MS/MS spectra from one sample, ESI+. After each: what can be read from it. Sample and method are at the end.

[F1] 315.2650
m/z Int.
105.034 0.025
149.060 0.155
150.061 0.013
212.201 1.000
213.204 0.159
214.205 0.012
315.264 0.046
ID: [M+H]+ of C17H34N2O3; best candidate, uncertain: 2-[3-(decanoylamino)propyl-dimethylazaniumyl]acetate, CCCCCCCCCC(=O)NCCC[N+](C)(C)CC(=O)[O-]. Elutes at 3.9 min.
Candidates for C17H34N2O3 [M+H]+, with the chance of each: 0.53 2-[3-(decanoylamino)propyl-dimethylazaniumyl]acetate, CCCCCCCCCC(=O)NCCC[N+](C)(C)CC(=O)[O-]; 0.47 none of these
Peak assignments: 149.060 C9H9O2+ loss of C8H26N2O; 212.201 C13H26NO+ loss of C4H9NO2; 315.264 C17H35N2O3+ (precursor)

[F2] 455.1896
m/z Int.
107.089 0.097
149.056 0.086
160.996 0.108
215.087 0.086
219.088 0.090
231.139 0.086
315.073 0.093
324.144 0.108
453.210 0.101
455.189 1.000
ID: The ion is C20H32NaO10+. Another ion of the same compound would help confirm this. Elutes at 4.0 min.

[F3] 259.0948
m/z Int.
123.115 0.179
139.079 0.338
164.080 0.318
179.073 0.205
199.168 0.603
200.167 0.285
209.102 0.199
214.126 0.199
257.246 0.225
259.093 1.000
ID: Best ion formula, uncertain: C13H16NaO4+. Another ion of the same compound would help confirm this. Some main peaks are unassigned, so the spectrum may be mixed. Elutes at 4.1 min.

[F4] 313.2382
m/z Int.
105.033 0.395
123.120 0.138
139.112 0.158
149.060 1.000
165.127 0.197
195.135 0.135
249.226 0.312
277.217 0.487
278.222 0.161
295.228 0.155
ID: Best ion formula, uncertain: C18H33O4+. Elutes at 4.1 min.
Candidates for C18H32O4 [M+H]+, with the chance of each: 0.04 9,10-Dioxo-octadecanoic acid, CCCCCCCCC(=O)C(=O)CCCCCCCC(=O)O; 0.96 none of these
Peak assignments: 105.033 C7H5O+; 139.112 C9H15O+ loss of C9H18O3; 149.060 C9H9O2+ loss of C9H24O2; 165.127 C11H17O+ loss of C7H16O3; 195.135 C12H19O2+ loss of C6H14O2; 277.217 C18H29O2+ loss of 2 H2O; 295.228 C18H31O3+ loss of H2O

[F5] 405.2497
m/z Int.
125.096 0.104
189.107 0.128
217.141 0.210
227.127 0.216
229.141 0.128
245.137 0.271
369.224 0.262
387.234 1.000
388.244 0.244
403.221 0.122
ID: Best ion formula, uncertain: C20H37O8+. Elutes at 4.1 min.
Peak assignments: 125.096 C8H13O+; 217.141 C11H21O4+ loss of C9H16O4; 227.127 C12H19O4+ loss of C8H18O4; 229.141 C12H21O4+ loss of C8H16O4; 245.137 C12H21O5+ loss of C8H16O3; 369.224 C20H33O6+ loss of 2 H2O; 387.234 C20H35O7+ loss of H2O

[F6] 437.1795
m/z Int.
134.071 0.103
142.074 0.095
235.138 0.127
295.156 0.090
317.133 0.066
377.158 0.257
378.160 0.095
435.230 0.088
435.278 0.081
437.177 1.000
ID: Best ion formula, uncertain: C20H30NaO9+. This scan alone may not settle the call. Elutes at 4.2 min.
Peak assignments: 295.156 C16H23O5+ loss of C4H7NaO4; 437.177 C20H30NaO9+ (precursor)

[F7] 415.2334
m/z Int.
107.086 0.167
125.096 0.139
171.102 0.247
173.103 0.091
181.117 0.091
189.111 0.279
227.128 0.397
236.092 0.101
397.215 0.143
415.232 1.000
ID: Best ion formula, uncertain: C21H35O8+. Possibly formed in the source. Elutes at 4.2 min.

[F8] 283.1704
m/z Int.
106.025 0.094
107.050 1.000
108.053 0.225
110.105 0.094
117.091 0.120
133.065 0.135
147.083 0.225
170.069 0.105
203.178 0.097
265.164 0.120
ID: Best ion formula, uncertain: C19H23O2+. This scan alone may not settle the call. Elutes at 4.3 min.
Peak assignments: 107.050 C7H7O+ loss of C12H16O; 117.091 C6H13O2+ loss of C13H10; 133.065 C9H9O+ loss of C10H14O

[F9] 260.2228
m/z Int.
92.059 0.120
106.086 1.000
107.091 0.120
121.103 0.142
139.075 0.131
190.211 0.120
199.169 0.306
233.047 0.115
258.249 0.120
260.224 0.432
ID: [M+H]+ of C14H29NO3, probably N,N-bis(2-hydroxyethyl)decanamide, CCCCCCCCCC(=O)N(CCO)CCO. Elutes at 4.4 min.
Candidates for C14H29NO3 [M+H]+, with the chance of each: 0.72 N,N-bis(2-hydroxyethyl)decanamide, CCCCCCCCCC(=O)N(CCO)CCO; 0.28 none of these
Peak assignments: 106.086 C4H12NO2+ (piece *N(CCO)CCO); 139.075 C8H11O2+ loss of C6H19NO; 199.169 C12H23O2+ loss of C2H7NO

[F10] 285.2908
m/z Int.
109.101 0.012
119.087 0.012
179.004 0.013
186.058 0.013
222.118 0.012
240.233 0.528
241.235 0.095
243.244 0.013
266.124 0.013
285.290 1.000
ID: Best ion formula, uncertain: C17H37N2O+. Elutes at 4.5 min.
Candidates for C17H36N2O [M+H]+, with the chance of each: 0.16 N-[2-(dimethylamino)ethyl]tridecanamide, CCCCCCCCCCCCC(=O)NCCN(C)C; 0.09 N-[3-(Dimethylamino)propyl]dodecanamide, CCCCCCCCCCCC(=O)NCCCN(C)C; 0.03 N-[3-(ethylamino)propyl]dodecanamide, CCCCCCCCCCCC(=O)NCCCNCC; 0.72 none of these
Peak assignments: 240.233 C15H30NO+ loss of C2H7N; 285.290 C17H37N2O+ (precursor)

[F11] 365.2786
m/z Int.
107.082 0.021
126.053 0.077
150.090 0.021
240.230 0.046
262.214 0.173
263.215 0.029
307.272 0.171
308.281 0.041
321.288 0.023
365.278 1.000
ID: Tentatively Lauramidopropyl betaine, CCCCCCCCCCCC(=O)NCCC[N+](C)(C)CC(=O)[O-] or a related isomer (C19H38N2O3, [M+Na]+). Elutes at 4.6 min.
Candidates for C19H38N2O3 [M+Na]+, with the chance of each: 0.56 Lauramidopropyl betaine, CCCCCCCCCCCC(=O)NCCC[N+](C)(C)CC(=O)[O-]; 0.44 none of these
Peak assignments: 240.230 C15H30NO+ loss of C4H8NNaO2; 321.288 C18H38N2NaO+ loss of CO2; 365.278 C19H38N2NaO3+ (precursor)

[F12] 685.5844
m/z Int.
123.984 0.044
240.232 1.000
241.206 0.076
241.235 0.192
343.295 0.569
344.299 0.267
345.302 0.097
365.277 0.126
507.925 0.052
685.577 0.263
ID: [2M+H]+ of C19H38N2O3; probably Lauramidopropyl betaine, CCCCCCCCCCCC(=O)NCCC[N+](C)(C)CC(=O)[O-] or a near isomer. Another ion of the same compound would help confirm this. Elutes at 4.6 min.
Peak assignments: 240.232 C15H30NO+; 685.577 C38H77N4O6+ (precursor)

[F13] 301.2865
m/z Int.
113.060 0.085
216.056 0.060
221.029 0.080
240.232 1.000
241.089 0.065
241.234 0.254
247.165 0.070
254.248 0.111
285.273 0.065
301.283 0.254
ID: Best ion formula, uncertain: C17H37N2O2+. Elutes at 4.6 min.
Candidates for C17H36N2O2 [M+H]+, with the chance of each: 0.48 lauramidopropyl dimethylamine oxide, CCCCCCCCCCCC(=O)NCCC[N+](C)(C)[O-]; 0.52 none of these
Peak assignments: 113.060 C6H9O2+ loss of C11H28N2; 240.232 C15H30NO+ loss of C2H7NO; 254.248 C16H32NO+ loss of CH5NO; 301.283 C17H37N2O2+ (precursor)

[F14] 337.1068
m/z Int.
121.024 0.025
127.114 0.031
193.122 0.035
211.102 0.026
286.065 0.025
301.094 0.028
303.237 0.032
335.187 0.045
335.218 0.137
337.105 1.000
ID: Best ion formula, uncertain: C18H18NaO5+. Another ion of the same compound would help confirm this. Elutes at 4.6 min.

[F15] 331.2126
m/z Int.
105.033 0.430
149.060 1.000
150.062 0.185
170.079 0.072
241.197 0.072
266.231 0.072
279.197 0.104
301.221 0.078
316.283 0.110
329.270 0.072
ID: Best ion formula, uncertain: C17H31O6+. This scan alone may not settle the call. Elutes at 4.7 min.
Peak assignments: 105.033 C7H5O+; 149.060 C9H9O2+ loss of C8H22O4

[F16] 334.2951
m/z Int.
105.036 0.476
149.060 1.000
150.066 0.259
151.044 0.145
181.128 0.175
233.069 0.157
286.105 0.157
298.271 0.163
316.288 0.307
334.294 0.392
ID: Best ion formula, uncertain: C18H40NO4+. Another ion of the same compound would help confirm this. Elutes at 4.7 min.

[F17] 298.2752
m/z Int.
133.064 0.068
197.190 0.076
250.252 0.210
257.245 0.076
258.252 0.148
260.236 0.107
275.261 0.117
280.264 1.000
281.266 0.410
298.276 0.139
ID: Best ion formula, uncertain: C18H36NO2+. Elutes at 4.7 min.
Peak assignments: 197.190 C13H25O+ loss of C5H11NO; 250.252 C17H32N+ loss of CH4O2; 257.245 C16H33O2+ loss of C2H3N; 280.264 C18H34NO+ loss of H2O

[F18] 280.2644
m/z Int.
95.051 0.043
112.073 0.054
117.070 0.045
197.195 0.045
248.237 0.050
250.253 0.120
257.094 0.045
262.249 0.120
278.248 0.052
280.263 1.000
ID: Best ion formula, uncertain: C18H34NO+. This scan alone may not settle the call. Elutes at 4.7 min.

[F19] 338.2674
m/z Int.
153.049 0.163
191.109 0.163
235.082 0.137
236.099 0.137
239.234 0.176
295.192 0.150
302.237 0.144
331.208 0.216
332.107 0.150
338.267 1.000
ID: Best ion formula, uncertain: C20H36NO3+. This scan alone may not settle the call. Elutes at 4.7 min.

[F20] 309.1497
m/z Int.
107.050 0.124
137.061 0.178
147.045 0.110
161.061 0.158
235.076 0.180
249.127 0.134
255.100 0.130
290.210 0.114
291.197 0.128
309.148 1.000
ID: Best ion formula, uncertain: C20H21O3+. Elutes at 4.7 min.
Peak assignments: 107.050 C7H7O+; 137.061 C8H9O2+ loss of C12H12O; 147.045 C9H7O2+ loss of C11H14O; 161.061 C10H9O2+ loss of C10H12O; 235.076 C16H11O2+ loss of C4H10O; 249.127 C18H17O+ loss of C2H4O2; 255.100 C16H15O3+ loss of C4H6; 309.148 C20H21O3+ (precursor)

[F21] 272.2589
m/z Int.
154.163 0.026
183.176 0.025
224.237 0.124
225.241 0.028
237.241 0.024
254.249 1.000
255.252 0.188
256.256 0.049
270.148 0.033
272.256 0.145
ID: Best ion formula, uncertain: C16H34NO2+. This scan alone may not settle the call. Elutes at 4.8 min.
Peak assignments: 224.237 C15H30N+ loss of CH4O2; 254.249 C16H32NO+ loss of H2O; 272.256 C16H34NO2+ (precursor)

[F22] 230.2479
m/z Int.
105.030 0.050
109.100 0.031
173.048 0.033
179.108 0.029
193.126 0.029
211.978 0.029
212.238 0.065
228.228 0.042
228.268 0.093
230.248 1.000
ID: Best ion formula, uncertain: C14H32NO+. Elutes at 4.9 min.

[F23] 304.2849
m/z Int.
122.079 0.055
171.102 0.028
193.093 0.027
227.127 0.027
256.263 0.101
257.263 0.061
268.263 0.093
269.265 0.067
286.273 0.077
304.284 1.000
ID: Best ion formula, uncertain: C17H38NO3+. Elutes at 4.9 min.

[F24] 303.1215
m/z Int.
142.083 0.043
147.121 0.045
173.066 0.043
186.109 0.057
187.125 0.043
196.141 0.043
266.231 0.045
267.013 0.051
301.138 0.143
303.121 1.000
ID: Best ion formula, uncertain: C15H20NaO5+. Another ion of the same compound would help confirm this. Elutes at 5.0 min.

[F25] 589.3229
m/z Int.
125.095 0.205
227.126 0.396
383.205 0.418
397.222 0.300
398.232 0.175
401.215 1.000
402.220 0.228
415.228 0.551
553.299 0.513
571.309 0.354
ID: Best ion formula, uncertain: C29H49O12+. Elutes at 5.0 min.
Peak assignments: 125.095 C8H13O+; 227.126 C12H19O4+; 383.205 C20H31O7+; 397.222 C21H33O7+ loss of C8H16O5; 401.215 C20H33O8+ loss of C9H16O4; 415.228 C21H35O8+ loss of C8H14O4; 553.299 C29H45O10+ loss of 2 H2O; 571.309 C29H47O11+ loss of H2O

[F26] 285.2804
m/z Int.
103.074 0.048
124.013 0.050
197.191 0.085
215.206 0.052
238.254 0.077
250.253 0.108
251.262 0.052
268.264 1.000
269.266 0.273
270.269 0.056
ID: Best ion formula, uncertain: C18H37O2+. Some main peaks are unassigned, so the spectrum may be mixed. Elutes at 5.0 min.

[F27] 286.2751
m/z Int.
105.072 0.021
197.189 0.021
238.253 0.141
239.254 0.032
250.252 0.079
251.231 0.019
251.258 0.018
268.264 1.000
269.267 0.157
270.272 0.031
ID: Tentatively 1-aminoheptadec-3-ene-1,2-diol, CCCCCCCCCCCCCC=CC(O)C(N)O or a related isomer (C17H35NO2, [M+H]+). Elutes at 5.1 min.
Peak assignments: 238.253 C16H32N+ loss of CH4O2; 250.252 C17H32N+ loss of 2 H2O; 268.264 C17H34NO+ loss of H2O

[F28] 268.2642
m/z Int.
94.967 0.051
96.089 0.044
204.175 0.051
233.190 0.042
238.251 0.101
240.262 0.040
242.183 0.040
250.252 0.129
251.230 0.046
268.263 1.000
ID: Best ion formula, uncertain: C17H34NO+. This scan alone may not settle the call. Elutes at 5.1 min.

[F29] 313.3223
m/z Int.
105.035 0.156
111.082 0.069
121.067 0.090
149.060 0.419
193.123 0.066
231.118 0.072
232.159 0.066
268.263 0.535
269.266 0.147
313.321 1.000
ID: Best ion formula, uncertain: C19H41N2O+. This scan alone may not settle the call. Elutes at 5.2 min.

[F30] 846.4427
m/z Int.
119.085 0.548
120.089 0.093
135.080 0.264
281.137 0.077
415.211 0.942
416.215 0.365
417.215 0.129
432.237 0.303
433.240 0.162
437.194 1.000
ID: Best ion formula, uncertain: C48H64NO12+. Another ion of the same compound would help confirm this. Elutes at 5.2 min.
Peak assignments: 119.085 C9H11+; 135.080 C9H11O+; 281.137 C15H21O5+

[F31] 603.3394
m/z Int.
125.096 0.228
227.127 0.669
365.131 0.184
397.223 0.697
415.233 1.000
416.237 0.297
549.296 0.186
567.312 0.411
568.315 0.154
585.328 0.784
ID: Best ion formula, uncertain: C30H51O12+. Elutes at 5.2 min.
Peak assignments: 125.096 C8H13O+; 227.127 C12H19O4+; 397.223 C21H33O7+; 415.233 C21H35O8+ loss of C9H16O4; 549.296 C30H45O9+ loss of 3 H2O; 567.312 C30H47O10+ loss of 2 H2O; 585.328 C30H49O11+ loss of H2O

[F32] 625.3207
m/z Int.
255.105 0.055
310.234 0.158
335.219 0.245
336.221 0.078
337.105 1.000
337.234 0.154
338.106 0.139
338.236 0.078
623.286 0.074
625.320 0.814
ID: Best ion formula, uncertain: C30H50NaO12+. Elutes at 5.2 min.
Peak assignments: 255.105 C9H19O8+; 625.320 C30H50NaO12+ (precursor)

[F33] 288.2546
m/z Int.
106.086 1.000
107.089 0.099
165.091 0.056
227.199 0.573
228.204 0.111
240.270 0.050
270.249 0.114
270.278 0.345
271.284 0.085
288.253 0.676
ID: Tentatively Lauryl diethanolamide, CCCCCCCCCCCC(=O)N(CCO)CCO or a related isomer (C16H33NO3, [M+H]+). Likely class: Fatty Acyls. Elutes at 5.2 min.
Candidates for C16H33NO3 [M+H]+, with the chance of each: 0.62 Lauryl diethanolamide, CCCCCCCCCCCC(=O)N(CCO)CCO; 0.38 none of these
Peak assignments: 106.086 C4H12NO2+ loss of C12H22O; 227.199 C14H27O2+ loss of C2H7NO; 288.253 C16H34NO3+ (precursor)

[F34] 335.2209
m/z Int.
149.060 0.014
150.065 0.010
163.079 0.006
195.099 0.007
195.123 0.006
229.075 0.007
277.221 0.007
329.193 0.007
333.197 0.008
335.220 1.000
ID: Best ion formula, uncertain: C20H31O4+. This scan alone may not settle the call. Elutes at 5.2 min.

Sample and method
Sample origin: Homo sapiens
Mass spectrometer: maXis
Material: skin swab
Study: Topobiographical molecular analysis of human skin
